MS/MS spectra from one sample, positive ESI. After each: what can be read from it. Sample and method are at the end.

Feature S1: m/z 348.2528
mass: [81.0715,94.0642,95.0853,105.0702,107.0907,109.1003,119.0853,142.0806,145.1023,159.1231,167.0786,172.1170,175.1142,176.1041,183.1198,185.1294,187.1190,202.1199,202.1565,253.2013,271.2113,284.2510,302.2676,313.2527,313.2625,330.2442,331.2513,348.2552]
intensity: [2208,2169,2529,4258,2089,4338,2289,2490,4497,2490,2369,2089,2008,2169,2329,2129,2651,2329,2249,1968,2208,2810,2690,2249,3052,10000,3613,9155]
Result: Losses from the precursor: H2O to 330.2442. Ion formula C21H34NO3+; adduct and structure open. Eluted at 8.1 min.

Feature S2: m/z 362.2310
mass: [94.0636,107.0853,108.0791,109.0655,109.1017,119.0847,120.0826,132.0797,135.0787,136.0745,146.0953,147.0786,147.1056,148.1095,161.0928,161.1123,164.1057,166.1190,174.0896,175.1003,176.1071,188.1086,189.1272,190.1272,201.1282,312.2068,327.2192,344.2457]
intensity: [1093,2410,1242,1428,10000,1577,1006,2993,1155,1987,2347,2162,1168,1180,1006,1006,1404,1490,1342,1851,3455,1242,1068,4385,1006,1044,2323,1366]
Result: Ion formula C21H32NO4+; adduct and structure open. This scan alone may not settle the call. Eluted at 7.5 min.

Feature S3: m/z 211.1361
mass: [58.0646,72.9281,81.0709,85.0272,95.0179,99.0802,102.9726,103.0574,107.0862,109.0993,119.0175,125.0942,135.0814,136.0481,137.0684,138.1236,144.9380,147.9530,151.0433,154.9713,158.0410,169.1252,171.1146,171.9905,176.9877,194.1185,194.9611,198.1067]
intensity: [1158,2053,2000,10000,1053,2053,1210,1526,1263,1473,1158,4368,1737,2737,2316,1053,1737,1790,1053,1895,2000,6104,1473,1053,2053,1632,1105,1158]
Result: Losses from the precursor: C2H2O to 169.1252. No formula scored well. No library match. Eluted at 7.5 min.

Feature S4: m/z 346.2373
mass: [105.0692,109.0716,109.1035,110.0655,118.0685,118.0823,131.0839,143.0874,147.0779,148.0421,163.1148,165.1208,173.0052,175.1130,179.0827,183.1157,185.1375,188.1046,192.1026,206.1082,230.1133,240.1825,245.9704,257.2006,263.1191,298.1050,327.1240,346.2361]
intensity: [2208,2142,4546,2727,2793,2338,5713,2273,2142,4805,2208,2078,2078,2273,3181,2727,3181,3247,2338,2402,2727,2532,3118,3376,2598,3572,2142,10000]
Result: Best ion formula, uncertain: C21H32NO3+. Some main peaks are unassigned, so the spectrum may be mixed. Eluted at 7.4 min.

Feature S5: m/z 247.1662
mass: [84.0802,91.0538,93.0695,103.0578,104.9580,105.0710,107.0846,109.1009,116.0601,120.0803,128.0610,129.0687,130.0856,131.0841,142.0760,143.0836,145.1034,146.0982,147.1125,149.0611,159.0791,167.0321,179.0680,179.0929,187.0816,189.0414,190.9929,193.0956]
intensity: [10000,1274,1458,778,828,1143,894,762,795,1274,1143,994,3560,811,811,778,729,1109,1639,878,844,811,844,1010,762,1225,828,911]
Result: Best ion formula, uncertain: C12H19N6+. This spectrum alone may not be enough to confirm it. Eluted at 7.9 min.
Structure candidates for C6H9N3 [2M+H]+, most likely first: 18% Cyanomethine, Cc1cc(N)nc(C)n1 | 82% none of these

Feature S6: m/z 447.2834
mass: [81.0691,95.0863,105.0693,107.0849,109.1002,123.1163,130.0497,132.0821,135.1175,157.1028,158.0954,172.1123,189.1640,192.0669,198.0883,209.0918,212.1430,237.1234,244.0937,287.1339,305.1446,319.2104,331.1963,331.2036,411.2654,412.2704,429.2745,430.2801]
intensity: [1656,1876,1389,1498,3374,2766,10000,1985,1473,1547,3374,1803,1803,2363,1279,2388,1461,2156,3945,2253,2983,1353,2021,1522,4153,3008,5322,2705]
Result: Losses from the precursor: H2O to 429.2745. Best ion formula, uncertain: C25H39N2O5+. Eluted at 8.1 min.

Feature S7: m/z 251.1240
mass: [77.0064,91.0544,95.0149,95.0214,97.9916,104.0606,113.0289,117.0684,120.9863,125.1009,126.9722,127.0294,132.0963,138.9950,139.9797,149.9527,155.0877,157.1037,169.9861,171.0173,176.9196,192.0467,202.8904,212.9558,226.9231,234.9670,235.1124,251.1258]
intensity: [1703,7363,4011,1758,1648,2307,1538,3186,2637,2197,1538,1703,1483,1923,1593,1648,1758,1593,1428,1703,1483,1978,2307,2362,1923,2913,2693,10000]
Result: No formula scored well. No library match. Eluted at 7.5 min.

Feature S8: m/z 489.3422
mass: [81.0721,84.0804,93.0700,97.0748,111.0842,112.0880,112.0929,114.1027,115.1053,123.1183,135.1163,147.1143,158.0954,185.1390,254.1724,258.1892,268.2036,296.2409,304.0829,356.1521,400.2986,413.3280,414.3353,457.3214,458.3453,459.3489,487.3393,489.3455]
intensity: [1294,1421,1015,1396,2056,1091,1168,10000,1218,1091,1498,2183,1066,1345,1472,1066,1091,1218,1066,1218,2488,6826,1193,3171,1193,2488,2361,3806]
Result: Low-mass fragments fit 135.1163 C10H15+, 93.0700 C7H9+, 84.0804 C5H10N+. No formula scored well. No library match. Eluted at 7.9 min.

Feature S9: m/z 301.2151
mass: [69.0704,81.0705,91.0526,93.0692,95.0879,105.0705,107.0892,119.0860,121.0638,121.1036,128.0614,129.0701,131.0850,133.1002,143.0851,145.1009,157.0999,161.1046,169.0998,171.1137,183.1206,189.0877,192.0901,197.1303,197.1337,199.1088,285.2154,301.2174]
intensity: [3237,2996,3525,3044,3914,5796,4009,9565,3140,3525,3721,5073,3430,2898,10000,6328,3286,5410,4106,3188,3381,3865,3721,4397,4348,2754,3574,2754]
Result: Ion formula C20H29O2+; adduct and structure open. Eluted at 8.0 min.

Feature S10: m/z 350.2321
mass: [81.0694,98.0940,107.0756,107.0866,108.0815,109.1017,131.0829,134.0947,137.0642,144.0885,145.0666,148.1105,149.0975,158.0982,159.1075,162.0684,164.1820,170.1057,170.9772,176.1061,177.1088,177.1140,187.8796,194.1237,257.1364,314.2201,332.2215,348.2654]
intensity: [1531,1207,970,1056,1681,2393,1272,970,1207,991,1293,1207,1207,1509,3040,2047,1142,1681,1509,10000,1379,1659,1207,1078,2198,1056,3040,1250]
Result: Losses from the precursor: H2O to 332.2215. Ion formula C20H32NO4+; adduct and structure open. Eluted at 7.9 min.

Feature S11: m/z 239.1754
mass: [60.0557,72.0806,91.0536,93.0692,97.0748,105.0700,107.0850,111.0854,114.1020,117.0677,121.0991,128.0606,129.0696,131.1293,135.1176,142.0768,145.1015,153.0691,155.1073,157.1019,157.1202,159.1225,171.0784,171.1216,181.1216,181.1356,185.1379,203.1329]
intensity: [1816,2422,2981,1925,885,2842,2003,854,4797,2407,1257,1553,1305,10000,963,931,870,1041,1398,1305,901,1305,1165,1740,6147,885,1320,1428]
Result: Low-mass fragments fit 155.1073 C9H15O2+, 135.1176 C10H15+, 131.1293 C5H15N4+, 107.0850 C8H11+, 105.0700 C8H9+, 93.0692 C7H9+, 91.0536 C7H7+, 72.0806 C4H10N+. Often a marker: 91.0536 (benzyl or tropylium); isomers are possible. No formula scored well. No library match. Eluted at 8.0 min.

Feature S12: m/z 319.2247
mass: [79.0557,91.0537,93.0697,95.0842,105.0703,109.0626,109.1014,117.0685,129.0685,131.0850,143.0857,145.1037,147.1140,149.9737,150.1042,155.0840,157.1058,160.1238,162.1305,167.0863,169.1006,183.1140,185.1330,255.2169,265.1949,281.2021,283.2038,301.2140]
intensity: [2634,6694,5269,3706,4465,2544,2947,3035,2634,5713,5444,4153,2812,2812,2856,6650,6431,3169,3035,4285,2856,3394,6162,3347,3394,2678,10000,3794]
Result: Losses from the precursor: H2O to 301.2140, 2 H2O to 283.2038, 3 H2O to 265.1949. Ion formula C20H31O3+; adduct and structure open. Eluted at 7.9 min.

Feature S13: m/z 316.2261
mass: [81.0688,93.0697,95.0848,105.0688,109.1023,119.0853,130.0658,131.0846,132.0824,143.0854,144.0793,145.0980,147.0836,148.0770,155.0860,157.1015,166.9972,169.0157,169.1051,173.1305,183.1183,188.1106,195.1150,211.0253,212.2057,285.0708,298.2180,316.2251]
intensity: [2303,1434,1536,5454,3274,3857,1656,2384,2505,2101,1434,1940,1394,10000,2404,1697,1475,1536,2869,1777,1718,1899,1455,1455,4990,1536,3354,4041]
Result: Ion formula C20H30NO2+; adduct and structure open. Eluted at 7.6 min.

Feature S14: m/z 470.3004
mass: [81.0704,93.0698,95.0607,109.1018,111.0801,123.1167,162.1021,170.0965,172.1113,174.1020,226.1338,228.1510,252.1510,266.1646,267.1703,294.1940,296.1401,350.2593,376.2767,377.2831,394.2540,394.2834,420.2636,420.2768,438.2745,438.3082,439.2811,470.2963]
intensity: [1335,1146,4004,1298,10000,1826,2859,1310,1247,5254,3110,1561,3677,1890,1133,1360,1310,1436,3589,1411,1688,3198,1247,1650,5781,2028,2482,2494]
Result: Losses from the precursor: CH4O to 438.2745. Low-mass fragments fit 174.1020 C10H12N3+, 172.1113 C12H14N+, 170.0965 C12H12N+, 162.1021 C9H12N3+, 123.1167 C9H15+, 109.1018 C8H13+, 95.0607 C5H7N2+, 81.0704 C6H9+. Tentative formulas, best first: C27H40N3O4+, score 0.18. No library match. Eluted at 7.7 min.

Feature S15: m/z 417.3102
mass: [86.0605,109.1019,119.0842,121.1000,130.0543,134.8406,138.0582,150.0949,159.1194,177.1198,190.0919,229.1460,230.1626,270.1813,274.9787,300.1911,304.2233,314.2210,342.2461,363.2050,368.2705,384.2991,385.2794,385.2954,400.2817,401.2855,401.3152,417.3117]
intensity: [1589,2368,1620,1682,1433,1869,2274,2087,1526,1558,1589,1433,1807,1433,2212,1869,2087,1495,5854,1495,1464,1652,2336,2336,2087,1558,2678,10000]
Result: Low-mass fragments fit 109.1019 C8H13+, 86.0605 C4H8NO+. No formula scored well. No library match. Eluted at 8.0 min.

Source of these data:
Organism: Dictyotales
Acquired on: UHPLC-ESI-MS qTof
Preparation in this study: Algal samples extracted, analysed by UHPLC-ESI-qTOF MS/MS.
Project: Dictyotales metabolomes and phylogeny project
